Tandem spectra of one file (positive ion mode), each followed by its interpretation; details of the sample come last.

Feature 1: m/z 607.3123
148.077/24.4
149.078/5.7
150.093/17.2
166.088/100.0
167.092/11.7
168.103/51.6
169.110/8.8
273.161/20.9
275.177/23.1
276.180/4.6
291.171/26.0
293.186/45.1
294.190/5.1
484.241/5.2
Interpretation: Ion C33H43N4O7+, likely [M+H]+ of C33H42N4O7; structure open. Likely class: Tetrapyrroles and derivatives. This scan alone may not settle the call. Retention 4.7 min.

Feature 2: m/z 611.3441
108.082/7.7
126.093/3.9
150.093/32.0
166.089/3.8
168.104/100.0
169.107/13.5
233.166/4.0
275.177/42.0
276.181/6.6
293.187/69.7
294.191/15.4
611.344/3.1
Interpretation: Fragments: 275.177 C16H23N2O2+, 168.104 C9H14NO2+, 150.093 C9H12NO+. Best ion formula, uncertain: C33H47N4O7+. Retention 4.7 min.

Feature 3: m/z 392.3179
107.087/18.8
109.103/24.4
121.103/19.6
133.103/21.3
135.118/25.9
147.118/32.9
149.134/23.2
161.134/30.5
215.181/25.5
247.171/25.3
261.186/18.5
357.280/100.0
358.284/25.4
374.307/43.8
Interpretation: [M+H]+ of C24H41NO3; a weak lead is CC(CCC(=O)O)C1CCC2C3C(O)CC4CC(N)CCC4(C)C3CCC12C or something close to it. Likely class: Steroids and steroid derivatives. Retention 4.8 min.
Ranked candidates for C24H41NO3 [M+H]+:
CC(CCC(=O)O)C1CCC2C3C(O)CC4CC(N)CCC4(C)C3CCC12C, p=0.12
CC(CCC(=O)O)C1CCC2C3CCC4CC(N)CCC4(C)C3CC(O)C12C, p=0.08
not listed, p=0.80

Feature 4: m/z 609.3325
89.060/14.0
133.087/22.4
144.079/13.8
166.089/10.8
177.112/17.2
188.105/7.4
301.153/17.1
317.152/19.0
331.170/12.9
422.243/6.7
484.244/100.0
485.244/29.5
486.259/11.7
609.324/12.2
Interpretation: Assigned ions: 317.152 C17H21N2O4+, 301.153 C12H21N4O5+, 144.079 C5H10N3O2+. Best ion formula, uncertain: C33H45N4O7+. Retention 4.8 min.

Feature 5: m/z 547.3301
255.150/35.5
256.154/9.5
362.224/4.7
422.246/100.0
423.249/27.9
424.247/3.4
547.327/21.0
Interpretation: Assigned ions: 422.246 C25H32N3O3+, 255.150 C16H19N2O+. Ion C32H43N4O4+, likely [M+H]+ of C32H42N4O4; structure open. Likely class: Tetrapyrroles and derivatives. Retention 5.1 min.

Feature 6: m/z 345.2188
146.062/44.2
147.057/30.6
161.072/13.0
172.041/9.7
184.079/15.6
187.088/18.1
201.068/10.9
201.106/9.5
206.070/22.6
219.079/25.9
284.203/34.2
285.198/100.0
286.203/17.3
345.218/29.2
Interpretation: Losses from the precursor: C2H4O2 to 285.198. Peaks explained: 285.198 C18H25N2O+, 146.062 C9H8NO+. Ion C20H29N2O3+, likely [M+H]+ of C20H28N2O3; structure open. Retention 5.3 min.

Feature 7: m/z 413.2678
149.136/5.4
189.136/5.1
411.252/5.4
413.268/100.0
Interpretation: Best ion formula, uncertain: C24H38NaO4+. Retention 5.3 min.

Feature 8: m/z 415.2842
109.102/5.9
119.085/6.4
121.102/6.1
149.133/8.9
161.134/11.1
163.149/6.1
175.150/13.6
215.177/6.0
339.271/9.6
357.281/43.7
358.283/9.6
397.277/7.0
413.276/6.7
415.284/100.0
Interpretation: Losses from the precursor: H2O to 397.277. Likely ChenoDeoxyCholic acid, CC(CCC(=O)O)C1CCC2C3C(O)CC4CC(O)CCC4(C)C3CCC12C or a close isomer (C24H40O4, [M+Na]+). Likely class: Steroids and steroid derivatives. Retention 5.5 min.
Ranked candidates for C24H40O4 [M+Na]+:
Deoxycholic acid, CC(CCC(=O)O)C1CCC2C3CCC4CC(O)CCC4(C)C3CC(O)C12C, p=0.30
ChenoDeoxyCholic acid, CC(CCC(=O)O)C1CCC2C3C(O)CC4CC(O)CCC4(C)C3CCC12C, p=0.08
CC(CCC(=O)O)C1CCC2C3CCC4CC(O)CCC4(C)C3C(O)CC12C, p=0.05
CC(CCC(=O)O)C1CC(O)C2C3CCC4CC(O)CCC4(C)C3CCC12C, p=0.03
not listed, p=0.54

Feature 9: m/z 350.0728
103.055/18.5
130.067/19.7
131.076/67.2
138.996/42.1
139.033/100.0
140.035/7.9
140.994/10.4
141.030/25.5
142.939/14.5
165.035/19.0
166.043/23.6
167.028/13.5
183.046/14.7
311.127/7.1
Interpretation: By mass alone: 141.030 C5H5N2O3+, 130.067 C9H8N+. Candidate ion formulas, none certain: C15H17N3O3PS+ (score 0.11, explains 87%). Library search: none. Retention 5.8 min.

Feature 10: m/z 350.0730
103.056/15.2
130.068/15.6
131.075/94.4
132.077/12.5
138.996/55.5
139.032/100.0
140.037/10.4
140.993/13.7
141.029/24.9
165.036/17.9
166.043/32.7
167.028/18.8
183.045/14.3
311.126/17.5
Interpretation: By mass alone: 141.029 C5H5N2O3+, 103.056 C8H7+. No formula scored well. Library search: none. Retention 5.8 min.

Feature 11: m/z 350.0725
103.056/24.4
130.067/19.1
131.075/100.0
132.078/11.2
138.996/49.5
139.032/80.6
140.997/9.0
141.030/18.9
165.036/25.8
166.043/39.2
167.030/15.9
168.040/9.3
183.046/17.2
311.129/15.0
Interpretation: By mass alone: 141.030 C5H5N2O3+, 130.067 C9H8N+, 103.056 C8H7+. No formula scored well. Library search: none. Retention 6.0 min.

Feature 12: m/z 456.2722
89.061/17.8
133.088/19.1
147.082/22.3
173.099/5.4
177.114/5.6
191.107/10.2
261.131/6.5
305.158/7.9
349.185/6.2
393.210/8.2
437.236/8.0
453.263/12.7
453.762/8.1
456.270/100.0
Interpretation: By mass alone: 89.061 C4H9O2+. No formula scored well. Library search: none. Retention 6.1 min.

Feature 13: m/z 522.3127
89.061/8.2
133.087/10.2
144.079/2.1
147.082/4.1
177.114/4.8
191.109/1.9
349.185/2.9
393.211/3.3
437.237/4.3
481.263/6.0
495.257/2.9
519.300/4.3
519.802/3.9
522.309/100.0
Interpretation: By mass alone: 89.061 C4H9O2+. No formula scored well. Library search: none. Retention 6.1 min.

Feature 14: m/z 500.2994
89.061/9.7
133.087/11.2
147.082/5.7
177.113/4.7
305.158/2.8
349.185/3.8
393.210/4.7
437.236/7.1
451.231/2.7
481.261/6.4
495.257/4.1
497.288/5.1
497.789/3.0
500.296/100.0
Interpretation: By mass alone: 89.061 C4H9O2+. No formula scored well. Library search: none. Retention 6.1 min.

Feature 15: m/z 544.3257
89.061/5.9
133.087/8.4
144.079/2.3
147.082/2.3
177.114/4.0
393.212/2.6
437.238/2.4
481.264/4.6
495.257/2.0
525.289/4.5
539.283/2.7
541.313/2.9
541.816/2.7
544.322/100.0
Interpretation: By mass alone: 89.061 C4H9O2+. No formula scored well. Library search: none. Retention 6.1 min.

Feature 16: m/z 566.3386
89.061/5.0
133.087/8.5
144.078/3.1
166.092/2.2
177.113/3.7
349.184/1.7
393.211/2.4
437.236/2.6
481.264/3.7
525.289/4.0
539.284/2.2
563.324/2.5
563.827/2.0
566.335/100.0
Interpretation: By mass alone: 89.061 C4H9O2+. No formula scored well. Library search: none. Retention 6.2 min.

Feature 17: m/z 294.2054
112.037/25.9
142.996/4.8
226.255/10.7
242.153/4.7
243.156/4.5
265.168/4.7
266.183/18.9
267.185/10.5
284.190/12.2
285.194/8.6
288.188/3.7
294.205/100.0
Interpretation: Likely N-Dodecanoyl-N-methylglycine, CCCCCCCCCCCC(=O)N(C)CC(=O)O or a close isomer (C15H29NO3, [M+Na]+). Retention 6.2 min.

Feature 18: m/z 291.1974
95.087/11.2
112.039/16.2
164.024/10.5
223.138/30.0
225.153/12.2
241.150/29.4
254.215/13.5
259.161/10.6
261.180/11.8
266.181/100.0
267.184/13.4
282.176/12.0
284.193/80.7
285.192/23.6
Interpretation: Losses from the precursor: C5H8 to 223.138. By mass alone: 95.087 C7H11+. No formula scored well. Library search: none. Retention 6.3 min.

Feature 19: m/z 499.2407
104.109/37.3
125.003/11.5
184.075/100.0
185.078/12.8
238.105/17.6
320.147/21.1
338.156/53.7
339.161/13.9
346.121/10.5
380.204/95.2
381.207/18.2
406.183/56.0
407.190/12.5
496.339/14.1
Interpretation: By mass alone: 104.109 C5H14NO+. No formula scored well. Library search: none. Retention 6.5 min.

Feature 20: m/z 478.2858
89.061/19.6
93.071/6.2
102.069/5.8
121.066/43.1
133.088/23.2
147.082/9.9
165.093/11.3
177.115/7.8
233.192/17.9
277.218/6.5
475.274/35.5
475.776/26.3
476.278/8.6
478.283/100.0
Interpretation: By mass alone: 93.071 C7H9+, 89.061 C4H9O2+. No formula scored well. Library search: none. Retention 6.5 min.

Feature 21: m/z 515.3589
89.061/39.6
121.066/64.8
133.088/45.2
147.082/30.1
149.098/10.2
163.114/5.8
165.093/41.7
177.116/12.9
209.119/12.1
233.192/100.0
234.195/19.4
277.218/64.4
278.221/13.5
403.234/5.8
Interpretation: Fragment formulas: 233.192 C16H25O+, 121.066 C8H9O+. Tentatively CC(C)(C)CC(C)(C)c1ccc(OCCOCCOCCOCCOCCOCCOCCO)cc1 (C28H50O8, [M+H]+). Likely class: Benzene and substituted derivatives. Retention 6.6 min.
Ranked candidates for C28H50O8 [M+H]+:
CC(C)(C)CC(C)(C)c1ccc(OCCOCCOCCOCCOCCOCCOCCO)cc1, p=0.65
CCCCCCCCc1ccc(OCCOCCOCCOCCOCCOCCOCCO)cc1, p=0.03
not listed, p=0.32

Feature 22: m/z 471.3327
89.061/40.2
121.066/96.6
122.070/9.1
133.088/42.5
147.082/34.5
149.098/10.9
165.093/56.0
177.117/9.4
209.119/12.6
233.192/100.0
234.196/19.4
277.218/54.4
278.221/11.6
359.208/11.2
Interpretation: Assigned ions: 277.218 C18H29O2+, 233.192 C16H25O+, 209.119 C12H17O3+, 165.093 C10H13O2+, 147.082 C10H11O+, 121.066 C8H9O+. Tentatively CC(C)(C)CC(C)(C)c1ccc(OCCOCCOCCOCCOCCOCCO)cc1 (C26H46O7, [M+H]+). Likely class: Benzene and substituted derivatives. Retention 6.6 min.
Ranked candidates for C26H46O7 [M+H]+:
CC(C)(C)CC(C)(C)c1ccc(OCCOCCOCCOCCOCCOCCO)cc1, p=0.64
not listed, p=0.36

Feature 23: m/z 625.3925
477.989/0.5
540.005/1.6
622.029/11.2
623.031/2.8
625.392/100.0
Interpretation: Composition C32H58NaO10+; not identified further. This ion alone may not settle the call. Retention 6.7 min.

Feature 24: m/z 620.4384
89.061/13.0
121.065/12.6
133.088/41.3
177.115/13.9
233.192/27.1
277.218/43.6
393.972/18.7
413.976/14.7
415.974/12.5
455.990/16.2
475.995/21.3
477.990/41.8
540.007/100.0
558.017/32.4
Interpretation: Peaks explained: 277.218 C18H29O2+, 233.192 C16H25O+, 177.115 C8H17O4+, 133.088 C6H13O3+, 121.065 C8H9O+, 89.061 C4H9O2+. Ion C32H62NO10+, likely [M+NH4]+ of C32H58O10; structure open. Much of the strong signal is not assigned to this ion. Retention 6.7 min.

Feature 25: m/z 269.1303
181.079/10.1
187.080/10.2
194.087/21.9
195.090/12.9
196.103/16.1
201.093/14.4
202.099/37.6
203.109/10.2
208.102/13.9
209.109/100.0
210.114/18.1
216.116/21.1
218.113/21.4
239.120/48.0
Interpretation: Losses from the precursor: CH2O to 239.120, C2H4O2 to 209.109. Candidate ion formulas, none certain: C16H17N2O2+ (score 0.43, explains 74%). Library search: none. Retention 7.1 min.

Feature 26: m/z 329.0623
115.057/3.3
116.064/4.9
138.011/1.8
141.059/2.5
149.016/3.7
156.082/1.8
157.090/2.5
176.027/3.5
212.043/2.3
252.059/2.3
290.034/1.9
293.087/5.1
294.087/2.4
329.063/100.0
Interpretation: Losses from the precursor: HCl to 293.087. Peaks explained: 293.087 C18H14ClN2+, 176.027 C10H7ClN+, 149.016 C9H6Cl+, 115.057 C9H7+. Best ion formula, uncertain: C18H15Cl2N2+. Retention 7.3 min.

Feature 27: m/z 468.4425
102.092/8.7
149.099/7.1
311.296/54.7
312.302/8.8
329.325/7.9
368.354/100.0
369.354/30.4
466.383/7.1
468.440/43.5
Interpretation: Fragments: 369.354 C27H45+, 368.354 C23H46NO2+, 311.296 C20H39O2+. [M+H]+ of C29H57NO3; a weak lead is CCCCCCCCCCCCCCCCCC(=O)OCCN1C(C)(C)CC(O)CC1(C)C or something close to it. Likely class: Fatty Acyls. Retention 7.5 min.
Ranked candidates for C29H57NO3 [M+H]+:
CCCCCCCCCCCCCCCCCC(=O)OCCN1C(C)(C)CC(O)CC1(C)C, p=0.62
not listed, p=0.38

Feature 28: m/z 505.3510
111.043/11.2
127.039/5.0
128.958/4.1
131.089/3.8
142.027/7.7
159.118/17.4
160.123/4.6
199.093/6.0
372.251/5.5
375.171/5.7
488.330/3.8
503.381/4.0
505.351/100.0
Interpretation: Best ion formula, uncertain: C28H50NaO6+. This scan alone may not settle the call. Retention 7.6 min.

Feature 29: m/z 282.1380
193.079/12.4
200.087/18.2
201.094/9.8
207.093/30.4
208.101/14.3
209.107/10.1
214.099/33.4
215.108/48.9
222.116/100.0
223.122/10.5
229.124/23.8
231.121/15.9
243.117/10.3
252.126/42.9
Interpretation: Losses from the precursor: C2H4O2 to 222.116. No formula scored well. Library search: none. Retention 7.7 min.

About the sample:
Organism: Homo sapiens
MS platform: maXis
Preparation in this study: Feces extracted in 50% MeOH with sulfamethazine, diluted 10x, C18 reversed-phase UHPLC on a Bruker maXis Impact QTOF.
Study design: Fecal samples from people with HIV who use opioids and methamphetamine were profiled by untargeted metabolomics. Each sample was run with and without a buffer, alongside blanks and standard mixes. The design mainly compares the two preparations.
Sample: method: C18 RP-UHPLC, Bruker maXis Impact; clinical group: HIV infection with opioid and methamphetamine addiction; material: feces; treatment: no buffer; extract: 50% methanol
Dataset: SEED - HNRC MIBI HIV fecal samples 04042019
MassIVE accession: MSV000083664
